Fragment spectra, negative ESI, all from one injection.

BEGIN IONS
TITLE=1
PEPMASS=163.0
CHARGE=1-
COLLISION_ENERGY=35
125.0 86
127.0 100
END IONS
Ion formula probably C6H3Cl2O-. The selected precursor is its M+2 isotope peak. Observed at 44.9 min.

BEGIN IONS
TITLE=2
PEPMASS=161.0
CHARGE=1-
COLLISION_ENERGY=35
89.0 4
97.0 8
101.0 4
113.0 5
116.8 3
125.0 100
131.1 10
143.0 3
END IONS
The ion is C6H3Cl2O-. May be an in-source fragment. Observed at 44.9 min.

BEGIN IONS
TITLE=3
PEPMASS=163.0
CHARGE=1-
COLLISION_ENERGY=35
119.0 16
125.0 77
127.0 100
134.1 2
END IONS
Ion formula probably C6H3Cl2O-. The selected precursor is its M+2 isotope peak. Observed at 45.0 min.

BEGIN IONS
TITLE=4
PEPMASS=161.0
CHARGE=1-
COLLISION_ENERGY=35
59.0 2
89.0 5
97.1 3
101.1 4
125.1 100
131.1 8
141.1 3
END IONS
The ion is C6H3Cl2O-. A better scan would help confirm this. Observed at 45.0 min.

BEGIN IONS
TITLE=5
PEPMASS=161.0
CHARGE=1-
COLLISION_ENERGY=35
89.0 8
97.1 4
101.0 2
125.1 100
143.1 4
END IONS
The ion is C6H3Cl2O-. A better scan would help confirm this. Observed at 45.0 min.

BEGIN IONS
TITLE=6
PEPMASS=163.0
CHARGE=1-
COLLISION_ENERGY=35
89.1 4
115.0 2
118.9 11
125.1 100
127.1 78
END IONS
Ion formula probably C6H3Cl2O-. The selected precursor is its M+2 isotope peak. Observed at 45.0 min.

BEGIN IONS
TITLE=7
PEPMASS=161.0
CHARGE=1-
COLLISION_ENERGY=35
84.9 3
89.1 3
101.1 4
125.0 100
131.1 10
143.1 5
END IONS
The ion is C6H3Cl2O-. A better scan would help confirm this. Observed at 45.0 min.

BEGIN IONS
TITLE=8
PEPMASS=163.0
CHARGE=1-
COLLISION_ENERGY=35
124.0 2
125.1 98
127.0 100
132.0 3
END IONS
Ion formula probably C6H3Cl2O-. The selected precursor is its M+2 isotope peak. Observed at 45.0 min.

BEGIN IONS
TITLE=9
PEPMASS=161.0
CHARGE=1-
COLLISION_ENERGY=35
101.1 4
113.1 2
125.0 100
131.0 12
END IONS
Ion formula probably C6H3Cl2O-. A better scan would help confirm this. Observed at 45.1 min.

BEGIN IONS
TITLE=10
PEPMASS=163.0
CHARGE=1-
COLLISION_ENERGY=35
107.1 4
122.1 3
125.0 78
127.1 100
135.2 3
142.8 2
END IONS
Ion formula probably C6H3Cl2O-. The selected precursor is its M+2 isotope peak. Observed at 45.1 min.

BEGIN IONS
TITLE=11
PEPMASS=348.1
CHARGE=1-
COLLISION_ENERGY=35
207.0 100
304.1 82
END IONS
Ion formula probably C16H18N3O4S-. A better scan would help confirm this. Observed at 45.1 min.

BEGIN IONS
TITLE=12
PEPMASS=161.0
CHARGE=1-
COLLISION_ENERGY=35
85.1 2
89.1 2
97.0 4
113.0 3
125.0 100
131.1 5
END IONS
Ion formula probably C6H3Cl2O-. A better scan would help confirm this. Observed at 45.1 min.

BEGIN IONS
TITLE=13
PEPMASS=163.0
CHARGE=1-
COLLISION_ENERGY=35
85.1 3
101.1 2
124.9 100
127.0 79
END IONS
Ion formula probably C6H3Cl2O-. The selected precursor is its M+2 isotope peak. Observed at 45.1 min.

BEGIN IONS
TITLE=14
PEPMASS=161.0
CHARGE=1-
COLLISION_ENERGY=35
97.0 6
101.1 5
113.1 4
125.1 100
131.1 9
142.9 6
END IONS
Ion formula probably C6H3Cl2O-. A better scan would help confirm this. Observed at 45.1 min.

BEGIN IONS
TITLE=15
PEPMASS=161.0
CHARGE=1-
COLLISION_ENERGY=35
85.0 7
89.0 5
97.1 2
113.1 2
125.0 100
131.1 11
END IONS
Ion formula probably C6H3Cl2O-. A better scan would help confirm this. Observed at 45.2 min.

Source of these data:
Listed for the study as a whole: Jatropha curcas, blank sample
Instrument: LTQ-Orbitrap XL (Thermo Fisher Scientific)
Run details: dev stage: stage 4; organism: Jatropha curcas; tissue: fruit; isolate: KDRI2022_SE15_JC0004
Study: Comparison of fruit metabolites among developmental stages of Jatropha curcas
